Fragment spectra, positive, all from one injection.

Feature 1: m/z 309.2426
67.055 (224, C5H7+), 71.086 (191, C5H11+), 81.070 (200, C6H9+), 95.086 (189, C7H11+), 99.080 (192, C6H11O+), 107.086 (198, C8H11+), 165.091 (266, C10H13O2+), 193.122 (999, C12H17O2+), 277.216 (272, C18H29O2+), 291.195 (457)
Assignment: Tentatively the lipid FA 19:3;O (C19H32O3, [M+H]+). It comes off at 6.0 min.

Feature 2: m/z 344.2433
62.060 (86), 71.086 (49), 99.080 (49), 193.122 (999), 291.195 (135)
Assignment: Tentative composition C18H34NO5+. Much of the strong signal is not assigned to this ion. It comes off at 6.0 min.

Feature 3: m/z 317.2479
107.086 (206, C8H11+), 109.101 (161, C8H13+), 137.096 (188, C9H13O+), 147.117 (157, C11H15+), 159.117 (160, C12H15+), 161.132 (158, C12H17+), 187.148 (199, C14H19+), 281.226 (351, C21H29+), 299.236 (242, C21H31O+), 317.246 (999, C21H33O2+ (precursor))
Assignment: C21H33O2+; most likely C21H32O2 as [M+H]+. No structure assigned. Likely class: Steroids and steroid derivatives. It comes off at 6.2 min.
Structure candidates for C21H32O2 [M+H]+, most likely first: 5beta-pregnan-3,20-dione, CC(=O)C1CCC2C3CCC4CC(=O)CCC4(C)C3CCC12C 0.23 | CC1=C2CC(O)CCC2(C)C2CCC3(C)C(=O)C(C)CC3C2C1 0.11 | CC1=C2CCC3C(CCC4(C)C3CCC4(C)O)C2(C)CCC1=O 0.05 | Aglawone, CC=C1C(=O)CC2C3CCC4CC(O)CCC4(C)C3CCC12C 0.04 | CC(=O)C1(C)CCC2C3CCC4CC(O)CCC45C(CC21C)C35 0.04 | something else 0.53

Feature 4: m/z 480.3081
86.060 (999, C4H8NO+), 88.039 (956, C3H6NO2+), 95.085 (43, C7H11+), 98.984 (40, H4O4P+), 104.107 (49, C5H14NO+), 155.010 (283, C3H8O5P+), 184.037 (41, C4H11NO5P+), 308.294 (177, C20H38NO+)
Assignment: C23H47NO7P+; most likely C23H46NO7P as [M+H]+. No structure assigned. Likely class: Glycerophospholipids. This scan alone may not settle the call. It comes off at 6.1 min.
Structure candidates for C23H46NO7P [M+H]+, most likely first: CCCCCCCC=CCCCCCCCC(=O)OCC(O)COP(=O)(O)OCCNC (in silico) 0.10 | something else 0.90

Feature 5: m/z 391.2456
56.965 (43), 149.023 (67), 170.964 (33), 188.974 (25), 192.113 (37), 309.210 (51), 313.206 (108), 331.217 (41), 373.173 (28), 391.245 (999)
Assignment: The ion is C21H36NaO5+. This scan alone may not settle the call. It comes off at 6.0 min.

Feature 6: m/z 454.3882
57.070 (189, C4H9+), 69.070 (155, C5H9+), 71.086 (182, C5H11+), 83.086 (131, C6H11+), 85.101 (129, C6H13+), 95.085 (144, C7H11+), 98.984 (409), 155.010 (999), 313.274 (708, C19H37O3+), 383.330 (385, C27H43O+)
Assignment: Tentative composition C27H52NO4+. Likely class: Steroids and steroid derivatives. This scan alone may not settle the call. It comes off at 6.1 min.

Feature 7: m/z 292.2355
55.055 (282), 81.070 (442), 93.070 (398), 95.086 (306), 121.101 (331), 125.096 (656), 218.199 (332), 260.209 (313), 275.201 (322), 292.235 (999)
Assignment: The ion is C19H31O2+. Likely class: Fatty Acyls. The selected precursor is its M+1 isotope peak. It comes off at 6.2 min.

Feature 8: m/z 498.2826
57.070 (117, C4H9+), 60.045 (87, C2H6NO+), 71.086 (103, C5H11+), 88.039 (556, C3H6NO2+), 95.086 (80, C7H11+), 106.050 (304, C3H8NO3+), 155.010 (307, C3H8O5P+), 313.274 (999, C19H37O3+), 326.269 (78, C19H36NO3+), 393.240 (123, C19H38O6P+)
Assignment: Tentatively the lipid LPS 16:0 (C22H44NO9P, [M+H]+). It comes off at 6.1 min.

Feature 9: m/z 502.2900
86.060 (42, C4H8NO+), 120.966 (999), 195.003 (581, C3H9NaO6P+), 206.019 (790, C4H10NNaO5P+), 417.236 (42), 502.295 (52, C23H46NNaO7P+ (precursor))
Assignment: C23H46NNaO7P+; most likely C23H46NO7P as [M+Na]+. No structure assigned. Likely class: Glycerophospholipids. It comes off at 6.1 min.

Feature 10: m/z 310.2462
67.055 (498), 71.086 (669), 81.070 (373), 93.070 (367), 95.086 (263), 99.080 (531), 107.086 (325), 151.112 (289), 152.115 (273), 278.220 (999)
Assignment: The ion is C19H33O3+. The selected precursor is its M+1 isotope peak. It comes off at 6.2 min.

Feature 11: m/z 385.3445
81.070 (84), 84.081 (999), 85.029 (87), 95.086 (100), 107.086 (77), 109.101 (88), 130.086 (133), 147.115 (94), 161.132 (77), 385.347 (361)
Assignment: By mass alone: 161.132 C12H17+, 130.086 C6H12NO2+, 109.101 C8H13+, 107.086 C8H11+, 95.086 C7H11+, 85.029 C4H5O2+, 84.081 C5H10N+, 81.070 C6H9+. Formula: undetermined. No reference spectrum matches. It comes off at 6.2 min.

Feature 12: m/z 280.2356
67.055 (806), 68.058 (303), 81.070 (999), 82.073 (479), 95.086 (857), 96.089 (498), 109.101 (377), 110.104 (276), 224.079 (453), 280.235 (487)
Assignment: The ion is C18H31O2+. Likely class: Fatty Acyls. The selected precursor is its M+1 isotope peak. It comes off at 6.3 min.

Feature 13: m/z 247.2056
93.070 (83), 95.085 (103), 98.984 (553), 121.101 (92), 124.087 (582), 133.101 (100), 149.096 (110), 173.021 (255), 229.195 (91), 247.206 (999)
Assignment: The ion is C17H27O+. It comes off at 6.1 min.

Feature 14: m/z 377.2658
69.070 (60, C5H9+), 81.070 (65, C6H9+), 95.086 (95, C7H11+), 285.225 (84), 342.295 (62), 377.267 (999, C21H38NaO4+ (precursor))
Assignment: Likely the lipid MG 18:2 (C21H38O4, [M+Na]+). This ion alone may not settle the call. It comes off at 6.0 min.

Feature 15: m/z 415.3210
95.085 (167, C7H11+), 107.086 (213, C8H11+), 119.086 (999, C9H11+), 133.101 (176), 135.117 (134), 147.117 (181, C11H15+), 161.132 (135, C12H17+), 303.232 (224, C20H31O2+), 397.309 (476, C27H41O2+), 415.321 (500, C27H43O3+ (precursor))
Assignment: Tentatively trihydroxycholestanoic acid, CC(CCCC(C)C1CCC2C3C(O)CC4CC(O)CCC4(C)C3CC(O)C12C)C(=O)O or a related isomer (C27H46O5, [M+H-2H2O]+). Likely class: Steroids and steroid derivatives. It comes off at 6.3 min.
Structure candidates for C27H46O5 [M+H-2H2O]+, most likely first: trihydroxycholestanoic acid, CC(CCCC(C)C1CCC2C3C(O)CC4CC(O)CCC4(C)C3CC(O)C12C)C(=O)O 0.16 | CCC1C(O)C2C(CC(O)C3(C)C(C(C)CC(C)C(=O)O)CCC23)C2(C)CCC(O)CC12 0.03 | something else 0.81

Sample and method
Source given for the study: environmental samples
MS platform: Q Exactive
Study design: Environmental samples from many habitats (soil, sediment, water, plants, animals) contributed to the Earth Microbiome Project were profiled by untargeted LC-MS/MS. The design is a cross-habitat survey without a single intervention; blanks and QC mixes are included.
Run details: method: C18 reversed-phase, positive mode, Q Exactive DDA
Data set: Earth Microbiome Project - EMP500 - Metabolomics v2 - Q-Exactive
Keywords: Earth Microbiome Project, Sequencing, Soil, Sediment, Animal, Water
